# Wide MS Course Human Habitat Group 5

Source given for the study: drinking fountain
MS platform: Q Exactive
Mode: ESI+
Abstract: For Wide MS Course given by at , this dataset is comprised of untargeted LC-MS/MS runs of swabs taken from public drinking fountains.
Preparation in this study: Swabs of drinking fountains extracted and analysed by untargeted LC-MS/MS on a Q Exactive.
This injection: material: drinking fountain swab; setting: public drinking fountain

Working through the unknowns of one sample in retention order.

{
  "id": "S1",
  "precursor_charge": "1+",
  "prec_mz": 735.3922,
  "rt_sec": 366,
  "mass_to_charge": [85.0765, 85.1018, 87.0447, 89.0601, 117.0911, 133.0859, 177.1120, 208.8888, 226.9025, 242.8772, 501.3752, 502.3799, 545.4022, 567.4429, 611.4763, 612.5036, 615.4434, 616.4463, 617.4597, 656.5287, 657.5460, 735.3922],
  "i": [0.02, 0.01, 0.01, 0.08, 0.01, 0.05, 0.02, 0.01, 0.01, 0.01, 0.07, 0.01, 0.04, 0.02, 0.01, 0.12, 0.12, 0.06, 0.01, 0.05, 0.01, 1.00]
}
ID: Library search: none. No formula scored well. Small ions: 133.0859 C6H13O3+, 117.0911 C6H13O2+, 89.0601 C4H9O2+, 87.0447 C4H7O2+, 85.1018 C6H13+, 85.0765 C4H9N2+.

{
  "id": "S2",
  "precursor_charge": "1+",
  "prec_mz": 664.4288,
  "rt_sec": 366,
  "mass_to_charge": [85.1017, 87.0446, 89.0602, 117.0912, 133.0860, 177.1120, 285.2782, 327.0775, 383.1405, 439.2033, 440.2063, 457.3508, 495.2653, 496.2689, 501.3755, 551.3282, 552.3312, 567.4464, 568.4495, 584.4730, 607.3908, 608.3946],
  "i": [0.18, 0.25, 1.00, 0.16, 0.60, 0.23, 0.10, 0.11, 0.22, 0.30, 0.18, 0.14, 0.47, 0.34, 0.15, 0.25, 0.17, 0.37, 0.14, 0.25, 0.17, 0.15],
  "annotation": ["C6H13+", "C4H7O2+", "C4H9O2+", "C6H13O2+", "C6H13O3+", "C8H17O4+", "C18H37O2+", "", "", "", "", "", "", "", "", "", "", "C30H63O9+ (loss of H3NO3S)", "", "", "", ""]
}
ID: Ion C30H66NO12S+, likely [M+NH4]+ of C30H62O12S; structure open.
Structure candidates for C30H62O12S [M+NH4]+, most likely first: CCCCCCCCCCCCCCOCCOCCOCCOCCOCCOCCOCCOCCOS(=O)(=O)O, p=50%; none of these, p=50%

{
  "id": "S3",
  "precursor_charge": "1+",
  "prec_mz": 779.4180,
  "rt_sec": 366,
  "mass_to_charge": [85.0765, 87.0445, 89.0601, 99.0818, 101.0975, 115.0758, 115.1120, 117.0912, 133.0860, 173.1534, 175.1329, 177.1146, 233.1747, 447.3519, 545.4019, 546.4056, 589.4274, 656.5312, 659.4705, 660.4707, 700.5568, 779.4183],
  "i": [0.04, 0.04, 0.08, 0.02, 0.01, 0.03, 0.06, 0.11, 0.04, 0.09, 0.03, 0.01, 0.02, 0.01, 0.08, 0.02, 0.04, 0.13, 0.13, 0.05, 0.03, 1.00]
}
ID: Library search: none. No formula scored well. Small ions: 133.0860 C6H13O3+, 117.0912 C6H13O2+, 115.1120 C7H15O+, 115.0758 C6H11O2+, 89.0601 C4H9O2+, 87.0445 C4H7O2+, 85.0765 C4H9N2+.

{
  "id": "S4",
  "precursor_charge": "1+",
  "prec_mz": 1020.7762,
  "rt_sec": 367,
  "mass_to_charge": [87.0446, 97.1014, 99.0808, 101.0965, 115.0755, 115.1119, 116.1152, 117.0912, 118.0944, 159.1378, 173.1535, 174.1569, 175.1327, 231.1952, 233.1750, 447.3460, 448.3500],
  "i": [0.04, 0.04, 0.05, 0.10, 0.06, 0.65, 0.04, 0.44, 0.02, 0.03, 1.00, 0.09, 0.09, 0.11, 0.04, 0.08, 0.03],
  "annotation": ["", "", "C6H11O+", "C6H13O+", "C6H11O2+", "C7H15O+", "", "C6H13O2+", "", "", "C10H21O2+", "", "C9H19O3+", "C13H27O3+", "", "C28H47O4+", ""]
}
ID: Ion formula probably C52H110NO17+.
Structure candidates for C52H106O17 [M+NH4]+, most likely first: CCCCOCC(C)OCC(C)OCC(C)OCC(C)OCC(C)OCC(C)OCC(C)OCC(C)OCC(C)OCC(C)OCC(C)OCC(C)OCC(C)OCC(C)OCC(C)OCC(C)O, p=48%; none of these, p=52%

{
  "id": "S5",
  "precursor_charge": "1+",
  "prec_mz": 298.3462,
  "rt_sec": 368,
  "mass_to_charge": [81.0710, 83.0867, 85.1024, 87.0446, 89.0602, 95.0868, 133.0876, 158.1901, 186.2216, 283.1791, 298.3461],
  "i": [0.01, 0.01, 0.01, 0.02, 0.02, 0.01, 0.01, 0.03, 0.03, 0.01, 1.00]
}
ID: Ion formula C20H44N+; adduct and structure open.

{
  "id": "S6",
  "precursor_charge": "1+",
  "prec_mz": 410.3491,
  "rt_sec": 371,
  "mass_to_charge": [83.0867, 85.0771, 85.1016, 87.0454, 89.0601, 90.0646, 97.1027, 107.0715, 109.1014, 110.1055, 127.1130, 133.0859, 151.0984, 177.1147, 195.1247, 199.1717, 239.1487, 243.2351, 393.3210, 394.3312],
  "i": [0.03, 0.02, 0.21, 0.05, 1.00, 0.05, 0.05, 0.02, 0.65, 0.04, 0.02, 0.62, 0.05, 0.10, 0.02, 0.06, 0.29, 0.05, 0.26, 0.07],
  "annotation": ["", "", "C6H13+", "", "", "", "", "", "C8H13+", "", "", "", "", "", "", "", "C10H23O6+", "", "C21H45O6+ (loss of NH3)", ""]
}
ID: Tentatively 2-[2-[2-[2-(2-undecoxyethoxy)ethoxy]ethoxy]ethoxy]ethanol, CCCCCCCCCCCOCCOCCOCCOCCOCCO or a related isomer (C21H44O6, [M+NH4]+).
Structure candidates for C21H44O6 [M+NH4]+, most likely first: 2-[2-[2-[2-(2-undecoxyethoxy)ethoxy]ethoxy]ethoxy]ethanol, CCCCCCCCCCCOCCOCCOCCOCCOCCO, p=63%; CC(C)CCCCCCCCOCCOCCOCCOCCOCCO, p=5%; none of these, p=32%

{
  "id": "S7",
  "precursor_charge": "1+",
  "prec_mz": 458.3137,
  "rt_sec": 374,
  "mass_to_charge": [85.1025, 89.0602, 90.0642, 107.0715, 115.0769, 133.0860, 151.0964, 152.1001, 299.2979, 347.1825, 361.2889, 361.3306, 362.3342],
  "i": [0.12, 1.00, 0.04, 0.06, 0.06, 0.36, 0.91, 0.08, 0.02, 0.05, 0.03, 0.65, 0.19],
  "annotation": ["", "C4H9O2+", "", "", "", "C6H13O3+", "C6H15O4+", "", "", "", "", "C21H45O4+ (loss of H3NO3S)", ""]
}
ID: [M+NH4]+ of C21H44O7S; probably 2-[2-(2-pentadecoxyethoxy)ethoxy]ethyl hydrogen sulfate, CCCCCCCCCCCCCCCOCCOCCOCCOS(=O)(=O)O or a near isomer. Likely class: Organic sulfuric acids and derivatives.
Structure candidates for C21H44O7S [M+NH4]+, most likely first: 2-[2-(2-pentadecoxyethoxy)ethoxy]ethyl hydrogen sulfate, CCCCCCCCCCCCCCCOCCOCCOCCOS(=O)(=O)O, p=71%; none of these, p=29%

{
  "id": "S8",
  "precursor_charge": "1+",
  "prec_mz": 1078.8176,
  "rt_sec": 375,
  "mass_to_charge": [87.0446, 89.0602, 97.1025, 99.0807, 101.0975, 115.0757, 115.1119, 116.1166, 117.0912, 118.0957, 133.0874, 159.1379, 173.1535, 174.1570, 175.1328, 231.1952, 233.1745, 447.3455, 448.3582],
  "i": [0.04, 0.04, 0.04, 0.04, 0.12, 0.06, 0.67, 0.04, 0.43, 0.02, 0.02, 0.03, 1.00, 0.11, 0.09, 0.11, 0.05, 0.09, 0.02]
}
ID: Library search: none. No formula scored well. Small ions: 173.1535 C10H21O2+, 117.0912 C6H13O2+, 115.1119 C7H15O+, 115.0757 C6H11O2+.
